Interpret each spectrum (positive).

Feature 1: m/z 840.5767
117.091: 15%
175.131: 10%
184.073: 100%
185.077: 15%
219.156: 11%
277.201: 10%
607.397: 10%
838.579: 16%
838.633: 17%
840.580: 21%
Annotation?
A weak lead: PC 38:5;O2, C46H82NO10P, [M+H]+. Eluted at 9.6 min.
Peak assignments: 117.091: C6H13O2+; 184.073: C5H15NO4P+; 277.201: C14H29O5+; 607.397: C31H60O9P+; 840.580: precursor

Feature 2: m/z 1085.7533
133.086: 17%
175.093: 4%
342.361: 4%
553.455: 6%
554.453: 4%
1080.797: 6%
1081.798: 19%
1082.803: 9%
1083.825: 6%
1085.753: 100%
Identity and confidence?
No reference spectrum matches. Formula: undetermined. Fragments with one fitting formula: 133.086 C6H13O3+. Commonly read as 133.086 (polyethylene glycol unit), though other structures fit. Eluted at 9.6 min.

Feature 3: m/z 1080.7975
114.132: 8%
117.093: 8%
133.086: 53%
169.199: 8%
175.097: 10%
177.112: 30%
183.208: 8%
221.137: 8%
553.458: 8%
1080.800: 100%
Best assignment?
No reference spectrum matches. Formula: undetermined. Fragments with one fitting formula: 133.086 C6H13O3+. Commonly read as 133.086 (polyethylene glycol unit), though other structures fit. Eluted at 9.6 min.

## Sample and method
Organism or sample type: Cyanobacteria
Mass spectrometer: maXis
Title: Cyanobacteria Plate 32 33 34
Tags: cyanobacterial extracts
